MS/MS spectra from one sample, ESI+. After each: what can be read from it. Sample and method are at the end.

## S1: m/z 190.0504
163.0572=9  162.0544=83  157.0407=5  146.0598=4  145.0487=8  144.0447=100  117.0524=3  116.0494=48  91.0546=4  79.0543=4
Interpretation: Likely Kynurenic acid, O=C(O)c1cc(=O)c2ccccc2[nH]1 (C10H7NO3, [M+H]+). Class: Quinolines and derivatives. Confidence 0.77. RT = 3.9 min.
Peak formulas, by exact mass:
- 91.0546 C7H7+
- 116.0494 C8H6N+
- 144.0447 C9H6NO+
- 162.0544 C9H8NO2+
Structure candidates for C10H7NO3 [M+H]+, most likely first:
- Kynurenic acid, O=C(O)c1cc(=O)c2ccccc2[nH]1 0.77
- 8-hydroxy-2-quinolinecarboxylic acid, O=C(O)c1ccc2cccc(O)c2n1 0.05
- something else 0.18

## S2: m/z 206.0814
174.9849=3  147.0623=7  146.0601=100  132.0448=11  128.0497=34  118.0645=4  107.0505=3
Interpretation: Tentatively Methyl oxindole-3-acetate, COC(=O)CC1C(=O)Nc2ccccc21 (C11H11NO3, [M+H]+). Confidence 0.70. RT = 3.9 min.
Peak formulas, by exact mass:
- 118.0645 C8H8N+
- 128.0497 C9H6N+
- 132.0448 C8H6NO+
- 146.0601 C9H8NO+
Structure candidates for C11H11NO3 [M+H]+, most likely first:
- Methyl oxindole-3-acetate, COC(=O)CC1C(=O)Nc2ccccc21 0.70
- 2-(4-oxo-2,3-dihydro-1H-quinolin-2-yl)acetic acid, O=C(O)CC1CC(=O)c2ccccc2N1 0.04
- something else 0.26

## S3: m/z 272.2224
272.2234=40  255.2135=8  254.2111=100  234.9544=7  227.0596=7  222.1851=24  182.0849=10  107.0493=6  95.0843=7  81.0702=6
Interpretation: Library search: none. Ranked ion formulas (unconfirmed): C15H30NO3+ 0.93. If right, neutral C15H29NO3, [M+H]+. Assuming C15H30NO3+: assigned ions: 254.2111 C15H28NO2+, 222.1851 C14H24NO+, 107.0493 C7H7O+, 81.0702 C6H9+. Neutral losses: H2O to 254.2111. RT = 4.0 min

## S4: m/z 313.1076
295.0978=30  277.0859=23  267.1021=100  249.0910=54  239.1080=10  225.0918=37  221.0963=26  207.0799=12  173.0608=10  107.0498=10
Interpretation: Likely formula C18H16O5 ([M+H]+, ion C18H17O5+). Confidence 0.90. RT = 4.0 min.
Peak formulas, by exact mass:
- 107.0498 C7H7O+
- 207.0799 C15H11O+
- 221.0963 C16H13O+
- 225.0918 C15H13O2+
- 249.0910 C17H13O2+
- 267.1021 C17H15O3+
- 277.0859 C18H13O3+

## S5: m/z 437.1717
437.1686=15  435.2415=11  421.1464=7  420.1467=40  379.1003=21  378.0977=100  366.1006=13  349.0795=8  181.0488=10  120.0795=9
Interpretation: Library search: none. Formula: undetermined. Neutral losses: C3H9N to 378.0977. RT = 4.1 min

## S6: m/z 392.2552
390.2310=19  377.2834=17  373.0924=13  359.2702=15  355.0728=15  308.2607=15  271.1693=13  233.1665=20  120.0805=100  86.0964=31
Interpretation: Likely formula C21H33N3O4 ([M+H]+, ion C21H34N3O4+). RT = 4.1 min

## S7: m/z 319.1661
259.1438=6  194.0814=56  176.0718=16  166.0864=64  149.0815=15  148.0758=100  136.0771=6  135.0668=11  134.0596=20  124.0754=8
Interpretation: Likely formula C17H22N2O4 ([M+H]+, ion C17H23N2O4+). Confidence 0.87. RT = 4.1 min.
Peak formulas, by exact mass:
- 124.0754 C7H10NO+
- 134.0596 C8H8NO+
- 148.0758 C9H10NO+
- 166.0864 C9H12NO2+
- 194.0814 C10H12NO3+
- 259.1438 C15H19N2O2+

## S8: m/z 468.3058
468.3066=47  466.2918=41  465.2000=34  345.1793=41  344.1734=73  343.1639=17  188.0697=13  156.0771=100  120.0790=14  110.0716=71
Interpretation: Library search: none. Ranked ion formulas (unconfirmed): C24H42N3O6+ 0.10. Fragments with one fitting formula: 156.0771 C6H10N3O2+, 110.0716 C5H8N3+. Often a marker: 110.0716 (histidine immonium); isomers are possible. RT = 4.2 min

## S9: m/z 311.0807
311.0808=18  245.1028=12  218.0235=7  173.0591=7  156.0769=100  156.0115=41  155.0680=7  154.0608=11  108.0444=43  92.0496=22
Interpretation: Likely Sulfadimethoxine, COc1cc(NS(=O)(=O)c2ccc(N)cc2)nc(OC)n1 (C12H14N4O4S, [M+H]+). Confidence 0.79. RT = 4.3 min.
Peak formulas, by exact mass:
- 92.0496 C6H6N+
- 108.0444 C6H6NO+
- 154.0608 C6H8N3O2+
- 156.0115 C6H6NO2S+
- 156.0769 C6H10N3O2+
- 218.0235 C6H8N3O4S+
- 245.1028 C12H13N4O2+
- 311.0808 C12H15N4O4S+ precursor
Structure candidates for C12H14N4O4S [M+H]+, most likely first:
- Sulfadimethoxine, COc1cc(NS(=O)(=O)c2ccc(N)cc2)nc(OC)n1 0.79
- sulphamoprine, COc1cc(OC)nc(NS(=O)(=O)c2ccc(N)cc2)n1 0.09
- Sulfadoxine, COc1ncnc(NS(=O)(=O)c2ccc(N)cc2)c1OC 0.05
- something else 0.07

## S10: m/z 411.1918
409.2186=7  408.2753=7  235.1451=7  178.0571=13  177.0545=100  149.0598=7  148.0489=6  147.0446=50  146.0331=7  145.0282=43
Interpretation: Likely COc1cc(C=CC(=O)NCCCCNC(=O)C=Cc2ccc(O)cc2)ccc1O (C23H26N2O5, [M+H]+). Class: Cinnamic acids and derivatives. Confidence 0.70. RT = 4.3 min.
Peak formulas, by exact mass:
- 145.0282 C9H5O2+
- 147.0446 C9H7O2+ coumaroyl acylium
- 149.0598 C9H9O2+
- 177.0545 C10H9O3+ feruloyl acylium
- 235.1451 C13H19N2O2+
Structure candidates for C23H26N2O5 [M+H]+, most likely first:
- COc1cc(C=CC(=O)NCCCCNC(=O)C=Cc2ccc(O)cc2)ccc1O 0.70
- Coumaroyl feruloylputrescine, COc1cc(C=CC(=O)N(CCCCN)C(=O)C=Cc2ccc(O)cc2)ccc1O 0.04
- something else 0.26

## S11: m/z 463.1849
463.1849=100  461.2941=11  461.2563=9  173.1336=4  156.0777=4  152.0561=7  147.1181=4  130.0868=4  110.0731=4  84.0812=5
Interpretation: Composition C24H28N2NaO6+; not identified further. Another ion of the same compound would help confirm this. Confidence 0.94. RT = 4.4 min.
Peak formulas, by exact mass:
- 84.0812 C5H10N+
- 130.0868 C6H12NO2+
- 152.0561 C4H10NO5+
- 156.0777 C9H11NNa+
- 463.1849 C24H28N2NaO6+ precursor

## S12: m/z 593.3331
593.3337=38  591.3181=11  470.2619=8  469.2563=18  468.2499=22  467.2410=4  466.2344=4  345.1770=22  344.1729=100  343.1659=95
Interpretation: Likely formula C33H44N4O6 ([M+H]+, ion C33H45N4O6+). Class: Tetrapyrroles and derivatives. Confidence 0.88. RT = 4.4 min.
Peak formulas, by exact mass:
- 343.1659 C19H23N2O4+
- 344.1729 C19H24N2O4+•
- 468.2499 C26H34N3O5+
- 469.2563 C26H35N3O5+•
- 593.3337 C33H45N4O6+ precursor
Structure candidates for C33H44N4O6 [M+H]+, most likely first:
- CCC1=C(C)C(=O)NC1CC1=NC(=Cc2[nH]c(CC3NC(=O)C(CC)C3C)c(C)c2CCC(=O)O)C(CCC(=O)O)=C1C (in silico) 0.12
- CCC=C(C)C(Cc1[nH]c(C=C2N=C(CC3NC(=O)C(C)=C3CC)C(C)=C2CCC(=O)O)c(CCC(=O)O)c1C)NC=O 0.04
- something else 0.84

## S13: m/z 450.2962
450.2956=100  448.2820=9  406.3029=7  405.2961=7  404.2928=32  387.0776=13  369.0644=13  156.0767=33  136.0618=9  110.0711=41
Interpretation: Likely formula C24H39N3O5 ([M+H]+, ion C24H40N3O5+). RT = 4.5 min

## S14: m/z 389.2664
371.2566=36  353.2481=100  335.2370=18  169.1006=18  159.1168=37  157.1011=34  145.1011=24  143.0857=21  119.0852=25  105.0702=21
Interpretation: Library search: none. Formula: undetermined. Neutral losses: H2O to 371.2566. Fragments with one fitting formula: 169.1006 C13H13+, 159.1168 C12H15+, 157.1011 C12H13+, 145.1011 C11H13+, 143.0857 C11H11+, 119.0852 C9H11+, 105.0702 C8H9+. RT = 4.6 min

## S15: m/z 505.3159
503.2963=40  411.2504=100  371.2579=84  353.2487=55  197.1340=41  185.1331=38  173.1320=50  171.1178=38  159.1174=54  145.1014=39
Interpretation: Ion formula probably C29H45O7+. Confidence 0.78. RT = 4.7 min.
Peak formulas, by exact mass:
- 145.1014 C11H13+
- 159.1174 C12H15+
- 171.1178 C13H15+
- 173.1320 C13H17+
- 185.1331 C14H17+
- 353.2487 C24H33O2+
- 371.2579 C24H35O3+

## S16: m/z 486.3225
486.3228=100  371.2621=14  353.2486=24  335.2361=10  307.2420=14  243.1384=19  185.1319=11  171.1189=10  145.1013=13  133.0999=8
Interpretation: Ion formula probably C29H44NO5+. Confidence 0.56. RT = 4.7 min.
Peak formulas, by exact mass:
- 145.1013 C11H13+
- 185.1319 C14H17+
- 243.1384 C16H19O2+
- 307.2420 C23H31+
- 335.2361 C24H31O+
- 353.2486 C24H33O2+
- 371.2621 C27H33N+•
- 486.3228 C29H44NO5+ precursor

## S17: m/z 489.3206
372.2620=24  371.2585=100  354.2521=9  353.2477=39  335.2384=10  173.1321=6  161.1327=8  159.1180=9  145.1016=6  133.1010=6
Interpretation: Likely formula C29H44O6 ([M+H]+, ion C29H45O6+). This scan alone may not settle the call. Confidence 0.74. RT = 4.8 min.
Peak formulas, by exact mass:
- 133.1010 C10H13+
- 145.1016 C11H13+
- 161.1327 C12H17+
- 173.1321 C13H17+
- 353.2477 C24H33O2+
- 371.2585 C24H35O3+
Structure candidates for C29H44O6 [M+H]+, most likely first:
- CC1(C)CCC2(C(=O)O)CCC3=C(CCC4C3(C)CCC3C4(C)CC(O)C(O)C3(C)C(=O)O)C2C1 0.23
- something else 0.77

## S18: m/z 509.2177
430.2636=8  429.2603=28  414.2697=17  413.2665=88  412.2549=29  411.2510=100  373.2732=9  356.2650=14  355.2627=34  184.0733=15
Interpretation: Ion formula probably C24H38NaO8S+. Confidence 0.64. RT = 4.8 min.
Peak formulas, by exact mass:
- 184.0733 C9H12O4+•
- 411.2510 C24H36NaO4+
- 413.2665 C24H38NaO4+
- 429.2603 C24H38NaO5+
Structure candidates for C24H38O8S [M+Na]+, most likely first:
- CC(CCC(=O)O)C1CCC2C3C(OS(=O)(=O)O)CC4CC(=O)CCC4(C)C3CC(O)C12C 0.35
- something else 0.65

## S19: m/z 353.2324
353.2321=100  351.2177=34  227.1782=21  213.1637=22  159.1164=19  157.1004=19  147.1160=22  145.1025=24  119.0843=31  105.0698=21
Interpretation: Composition C20H33O5+; not identified further. RT = 4.8 min

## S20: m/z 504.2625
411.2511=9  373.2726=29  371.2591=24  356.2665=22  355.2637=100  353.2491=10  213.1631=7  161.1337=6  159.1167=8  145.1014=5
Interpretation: Ion formula probably C24H42NO8S+. This scan alone may not settle the call. RT = 4.8 min

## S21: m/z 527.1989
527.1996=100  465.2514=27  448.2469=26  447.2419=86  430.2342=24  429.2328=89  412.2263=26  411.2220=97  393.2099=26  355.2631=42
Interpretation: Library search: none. Formula: undetermined. Neutral losses: SO3 to 447.2419. RT = 4.9 min

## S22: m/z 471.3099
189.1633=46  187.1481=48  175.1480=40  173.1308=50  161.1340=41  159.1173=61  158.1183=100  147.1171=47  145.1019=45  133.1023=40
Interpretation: Composition C29H43O5+; not identified further. Confidence 1.00. RT = 5.0 min.
Peak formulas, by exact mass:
- 145.1019 C11H13+
- 147.1171 C11H15+
- 159.1173 C12H15+
- 175.1480 C13H19+
- 187.1481 C14H19+
- 189.1633 C14H21+

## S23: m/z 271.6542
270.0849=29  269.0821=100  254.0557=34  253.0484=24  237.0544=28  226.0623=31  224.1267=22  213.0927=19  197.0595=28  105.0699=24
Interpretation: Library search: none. Formula: undetermined. RT = 5.1 min

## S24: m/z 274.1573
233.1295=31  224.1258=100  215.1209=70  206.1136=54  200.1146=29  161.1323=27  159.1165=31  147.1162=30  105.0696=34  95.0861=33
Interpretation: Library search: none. Formula: undetermined. Fragments with one fitting formula: 159.1165 C12H15+, 105.0696 C8H9+, 95.0861 C7H11+. RT = 5.1 min

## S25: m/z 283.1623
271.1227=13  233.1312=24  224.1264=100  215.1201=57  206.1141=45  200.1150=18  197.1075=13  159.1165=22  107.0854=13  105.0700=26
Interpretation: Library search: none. Formula: undetermined. RT = 5.1 min

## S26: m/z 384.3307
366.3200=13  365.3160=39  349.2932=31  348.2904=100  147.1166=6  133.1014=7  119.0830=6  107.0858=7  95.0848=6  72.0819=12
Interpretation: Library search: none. Formula: undetermined. Fragments with one fitting formula: 147.1166 C11H15+, 133.1014 C10H13+, 107.0858 C8H11+. RT = 5.2 min

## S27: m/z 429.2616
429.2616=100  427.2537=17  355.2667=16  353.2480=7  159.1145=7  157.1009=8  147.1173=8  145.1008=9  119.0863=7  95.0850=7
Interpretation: Composition C24H38NaO5+; not identified further. Class: Steroids and steroid derivatives. Confidence 1.00. RT = 5.2 min.
Peak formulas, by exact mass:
- 95.0850 C7H11+
- 119.0863 C9H11+
- 145.1008 C11H13+
- 147.1173 C11H15+
- 157.1009 C12H13+
- 353.2480 C24H33O2+
- 429.2616 C24H38NaO5+ precursor

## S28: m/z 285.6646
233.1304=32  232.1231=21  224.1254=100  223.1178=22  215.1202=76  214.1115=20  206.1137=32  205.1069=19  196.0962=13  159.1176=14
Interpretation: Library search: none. Formula: undetermined. RT = 5.2 min

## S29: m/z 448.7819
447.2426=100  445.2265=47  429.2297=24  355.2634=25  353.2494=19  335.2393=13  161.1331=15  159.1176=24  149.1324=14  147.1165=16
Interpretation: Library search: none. Formula: undetermined. Fragments with one fitting formula: 161.1331 C12H17+, 149.1324 C11H17+, 147.1165 C11H15+. RT = 5.2 min

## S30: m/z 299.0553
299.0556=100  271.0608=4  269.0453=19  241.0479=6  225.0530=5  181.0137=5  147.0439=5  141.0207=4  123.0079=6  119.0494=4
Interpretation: Tentatively Irilone, O=c1c(-c2ccc(O)cc2)coc2cc3c(c(O)c12)OCO3 (C16H10O6, [M+H]+). Confidence 0.62. RT = 5.3 min.
Peak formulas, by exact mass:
- 119.0494 C8H7O+
- 147.0439 C9H7O2+
- 181.0137 C8H5O5+
- 269.0453 C15H9O5+
- 271.0608 C15H11O5+
- 299.0556 C16H11O6+ precursor
Structure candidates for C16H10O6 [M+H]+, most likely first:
- Irilone, O=c1c(-c2ccc(O)cc2)coc2cc3c(c(O)c12)OCO3 0.62
- 8,9-dihydroxy-7-phenyl-[1,3]dioxolo[4,5-g]chromen-6-one, O=c1oc2cc3c(c(O)c2c(O)c1-c1ccccc1)OCO3 0.03
- something else 0.35

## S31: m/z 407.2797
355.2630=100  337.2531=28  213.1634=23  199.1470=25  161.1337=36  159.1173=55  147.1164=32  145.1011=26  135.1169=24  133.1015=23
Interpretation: Composition C24H39O5+; not identified further. Confidence 1.00. RT = 5.4 min.
Peak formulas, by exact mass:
- 133.1015 C10H13+
- 135.1169 C10H15+
- 145.1011 C11H13+
- 147.1164 C11H15+
- 159.1173 C12H15+
- 213.1634 C16H21+

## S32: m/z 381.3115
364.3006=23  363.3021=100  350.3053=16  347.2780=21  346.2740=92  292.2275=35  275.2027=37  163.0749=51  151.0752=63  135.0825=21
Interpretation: Ion formula probably C22H41N2O3+. Confidence 0.55. RT = 5.4 min.
Peak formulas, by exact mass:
- 151.0752 C9H11O2+
- 163.0749 C10H11O2+
- 292.2275 C18H30NO2+
- 346.2740 C22H36NO2+
- 363.3021 C22H39N2O2+

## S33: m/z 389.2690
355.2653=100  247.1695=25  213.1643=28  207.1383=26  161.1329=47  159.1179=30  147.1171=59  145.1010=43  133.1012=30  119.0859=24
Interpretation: Composition C24H37O4+; not identified further. Class: Steroids and steroid derivatives. Confidence 1.00. RT = 5.5 min.
Peak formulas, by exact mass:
- 119.0859 C9H11+
- 133.1012 C10H13+
- 145.1010 C11H13+
- 147.1171 C11H15+
- 161.1329 C12H17+
- 207.1383 C13H19O2+
- 213.1643 C16H21+
- 247.1695 C16H23O2+

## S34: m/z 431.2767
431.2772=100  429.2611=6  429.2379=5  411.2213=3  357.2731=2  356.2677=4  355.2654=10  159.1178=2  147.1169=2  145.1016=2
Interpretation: Composition C24H40NaO5+; not identified further. RT = 5.5 min

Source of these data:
Organism: Mus musculus
Mass spectrometer: maXis
Preparation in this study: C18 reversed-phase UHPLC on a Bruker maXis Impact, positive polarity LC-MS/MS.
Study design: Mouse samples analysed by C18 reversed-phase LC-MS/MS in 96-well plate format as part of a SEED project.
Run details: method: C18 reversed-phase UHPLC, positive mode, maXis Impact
Study: SEED - select analysis files
Repository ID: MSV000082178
